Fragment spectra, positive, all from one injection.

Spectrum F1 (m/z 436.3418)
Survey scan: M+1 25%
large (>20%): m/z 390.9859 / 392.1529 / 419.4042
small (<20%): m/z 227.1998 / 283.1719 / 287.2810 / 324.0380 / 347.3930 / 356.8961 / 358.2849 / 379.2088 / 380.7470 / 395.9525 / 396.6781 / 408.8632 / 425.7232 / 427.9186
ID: Ion formula probably C26H46NO4+. Much of the strong signal is not assigned to this ion. Observed at 2276 s. CE 35.

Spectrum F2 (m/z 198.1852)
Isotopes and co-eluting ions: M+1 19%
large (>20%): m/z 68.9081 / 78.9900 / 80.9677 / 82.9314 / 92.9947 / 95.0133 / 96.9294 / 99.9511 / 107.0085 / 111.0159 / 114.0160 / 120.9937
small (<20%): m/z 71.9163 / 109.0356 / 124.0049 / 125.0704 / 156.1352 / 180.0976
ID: Ion formula probably C12H24NO+. Much of the strong signal is not assigned to this ion. Observed at 2283 s. CE 35.

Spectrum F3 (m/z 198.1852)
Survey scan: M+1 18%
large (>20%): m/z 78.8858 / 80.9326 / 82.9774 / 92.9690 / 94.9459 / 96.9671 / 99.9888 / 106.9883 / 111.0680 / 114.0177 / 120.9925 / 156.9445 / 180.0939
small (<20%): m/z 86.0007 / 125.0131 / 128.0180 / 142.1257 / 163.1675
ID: Ion formula probably C12H24NO+. Much of the strong signal is not assigned to this ion. Observed at 2286 s. CE 35.

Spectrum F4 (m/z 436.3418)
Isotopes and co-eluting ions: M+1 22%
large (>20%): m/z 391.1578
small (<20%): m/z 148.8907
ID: Ion formula probably C26H46NO4+. Much of the strong signal is not assigned to this ion. Observed at 2302 s. CE 35.

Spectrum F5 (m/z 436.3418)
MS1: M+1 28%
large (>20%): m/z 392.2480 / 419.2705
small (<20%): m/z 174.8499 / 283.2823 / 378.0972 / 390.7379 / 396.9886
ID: Ion formula probably C26H46NO4+. Much of the strong signal is not assigned to this ion. Observed at 2305 s. CE 35.

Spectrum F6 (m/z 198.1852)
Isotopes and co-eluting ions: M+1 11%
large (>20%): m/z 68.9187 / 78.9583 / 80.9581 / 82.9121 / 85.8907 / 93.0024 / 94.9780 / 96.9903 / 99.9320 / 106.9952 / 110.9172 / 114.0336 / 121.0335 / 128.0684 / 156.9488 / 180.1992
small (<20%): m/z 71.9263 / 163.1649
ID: Ion formula probably C12H24NO+. Much of the strong signal is not assigned to this ion. Observed at 2308 s. CE 35.

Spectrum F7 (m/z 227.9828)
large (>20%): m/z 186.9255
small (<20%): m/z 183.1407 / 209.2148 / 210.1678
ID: Likely inorganic or metal-containing ion. Observed at 2325 s. CE 35.

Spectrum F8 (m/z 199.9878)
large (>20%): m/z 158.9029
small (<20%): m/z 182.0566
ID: Likely inorganic or metal-containing ion. Observed at 2328 s. CE 35.

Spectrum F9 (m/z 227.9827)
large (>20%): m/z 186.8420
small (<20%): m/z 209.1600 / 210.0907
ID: Likely inorganic or metal-containing ion. A better scan would help confirm this. Observed at 2328 s. CE 35.

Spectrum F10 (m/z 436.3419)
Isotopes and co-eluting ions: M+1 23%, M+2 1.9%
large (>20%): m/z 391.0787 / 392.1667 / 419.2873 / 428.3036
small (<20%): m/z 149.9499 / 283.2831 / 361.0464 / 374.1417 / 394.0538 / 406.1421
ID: Ion formula probably C26H46NO4+. Much of the strong signal is not assigned to this ion. Observed at 2331 s. CE 35.

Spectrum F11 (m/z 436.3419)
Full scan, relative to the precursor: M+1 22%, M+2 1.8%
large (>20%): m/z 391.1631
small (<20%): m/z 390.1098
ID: Ion formula probably C26H46NO4+. Much of the strong signal is not assigned to this ion. Observed at 2334 s. CE 35.

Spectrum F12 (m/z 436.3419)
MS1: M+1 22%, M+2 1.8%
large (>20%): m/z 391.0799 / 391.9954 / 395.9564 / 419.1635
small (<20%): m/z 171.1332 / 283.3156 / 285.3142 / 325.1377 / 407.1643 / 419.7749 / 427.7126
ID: Ion formula probably C26H46NO4+. Much of the strong signal is not assigned to this ion. Observed at 2335 s. CE 35.

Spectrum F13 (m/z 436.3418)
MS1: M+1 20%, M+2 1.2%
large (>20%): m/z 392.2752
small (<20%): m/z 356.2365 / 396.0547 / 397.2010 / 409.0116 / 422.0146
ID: Ion formula probably C26H46NO4+. Much of the strong signal is not assigned to this ion. Observed at 2338 s. CE 35.

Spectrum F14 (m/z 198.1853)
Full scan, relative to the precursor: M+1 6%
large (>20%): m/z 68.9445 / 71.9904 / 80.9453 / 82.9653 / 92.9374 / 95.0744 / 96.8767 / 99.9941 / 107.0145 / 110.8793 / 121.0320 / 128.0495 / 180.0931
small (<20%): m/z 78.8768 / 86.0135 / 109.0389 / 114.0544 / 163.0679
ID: Ion formula probably C12H24NO+. Much of the strong signal is not assigned to this ion. Observed at 2341 s. CE 35.

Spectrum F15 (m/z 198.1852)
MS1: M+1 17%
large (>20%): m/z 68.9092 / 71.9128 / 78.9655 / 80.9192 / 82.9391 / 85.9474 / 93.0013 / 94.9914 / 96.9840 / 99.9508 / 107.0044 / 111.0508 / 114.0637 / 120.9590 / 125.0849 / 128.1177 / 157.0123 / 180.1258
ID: Ion formula probably C12H24NO+. Much of the strong signal is not assigned to this ion. Observed at 2370 s. CE 35.

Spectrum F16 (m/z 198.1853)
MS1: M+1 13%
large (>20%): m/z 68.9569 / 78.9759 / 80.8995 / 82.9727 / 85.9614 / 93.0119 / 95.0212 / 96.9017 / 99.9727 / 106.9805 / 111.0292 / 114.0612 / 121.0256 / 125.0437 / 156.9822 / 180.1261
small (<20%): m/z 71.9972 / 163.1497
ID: Ion formula probably C12H24NO+. Much of the strong signal is not assigned to this ion. Observed at 2373 s. CE 35.

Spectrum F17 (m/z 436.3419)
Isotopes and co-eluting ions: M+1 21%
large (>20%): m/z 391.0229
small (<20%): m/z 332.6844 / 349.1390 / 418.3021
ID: Ion formula probably C26H46NO4+. A better scan would help confirm this. Much of the strong signal is not assigned to this ion. Observed at 2386 s. CE 35.

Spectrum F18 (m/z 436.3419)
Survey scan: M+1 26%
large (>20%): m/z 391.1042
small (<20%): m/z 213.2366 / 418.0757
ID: Ion formula probably C26H46NO4+. A better scan would help confirm this. Much of the strong signal is not assigned to this ion. Observed at 2389 s. CE 35.

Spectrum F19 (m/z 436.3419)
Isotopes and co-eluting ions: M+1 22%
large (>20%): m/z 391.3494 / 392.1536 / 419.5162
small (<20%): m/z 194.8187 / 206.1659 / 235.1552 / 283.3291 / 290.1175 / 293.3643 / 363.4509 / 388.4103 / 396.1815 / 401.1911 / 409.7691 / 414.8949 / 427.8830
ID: Ion formula probably C26H46NO4+. A better scan would help confirm this. Much of the strong signal is not assigned to this ion. Observed at 2393 s. CE 35.

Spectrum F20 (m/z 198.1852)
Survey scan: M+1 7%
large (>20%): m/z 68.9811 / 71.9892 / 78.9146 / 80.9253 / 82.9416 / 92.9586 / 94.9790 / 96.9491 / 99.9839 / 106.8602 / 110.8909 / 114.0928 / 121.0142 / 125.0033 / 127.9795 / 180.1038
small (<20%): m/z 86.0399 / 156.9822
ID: Ion formula probably C12H24NO+. Much of the strong signal is not assigned to this ion. Observed at 2396 s. CE 35.

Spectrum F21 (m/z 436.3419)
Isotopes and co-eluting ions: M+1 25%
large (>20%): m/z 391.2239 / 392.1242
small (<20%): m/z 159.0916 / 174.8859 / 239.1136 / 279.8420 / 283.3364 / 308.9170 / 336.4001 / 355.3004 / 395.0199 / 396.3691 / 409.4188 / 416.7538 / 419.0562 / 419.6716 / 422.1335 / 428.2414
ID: Ion formula probably C26H46NO4+. Much of the strong signal is not assigned to this ion. Observed at 2396 s. CE 35.

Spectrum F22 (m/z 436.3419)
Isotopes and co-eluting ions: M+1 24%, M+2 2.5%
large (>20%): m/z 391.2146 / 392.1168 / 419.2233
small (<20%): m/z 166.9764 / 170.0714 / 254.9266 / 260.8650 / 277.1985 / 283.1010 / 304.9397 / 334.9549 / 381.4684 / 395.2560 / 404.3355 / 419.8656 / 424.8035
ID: Ion formula probably C26H46NO4+. A better scan would help confirm this. Much of the strong signal is not assigned to this ion. Observed at 2400 s. CE 35.

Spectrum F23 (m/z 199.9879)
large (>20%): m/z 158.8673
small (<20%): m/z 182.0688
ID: Likely inorganic or metal-containing ion. Observed at 2409 s. CE 35.

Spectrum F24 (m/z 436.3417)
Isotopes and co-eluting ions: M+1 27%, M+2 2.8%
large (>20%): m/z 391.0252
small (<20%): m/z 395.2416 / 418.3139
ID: Ion formula probably C26H46NO4+. Much of the strong signal is not assigned to this ion. Observed at 2418 s. CE 35.

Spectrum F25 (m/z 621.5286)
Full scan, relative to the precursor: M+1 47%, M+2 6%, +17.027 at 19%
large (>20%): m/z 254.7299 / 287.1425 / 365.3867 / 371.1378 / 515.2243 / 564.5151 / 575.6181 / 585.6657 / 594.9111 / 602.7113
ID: Likely inorganic or metal-containing ion. Observed at 2419 s. CE 35.

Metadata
Instrument: LTQ-FT (Thermo Fisher Scientific)
Run details: a blank or control run
Dataset: LC-MS analysis of parsley
Accession: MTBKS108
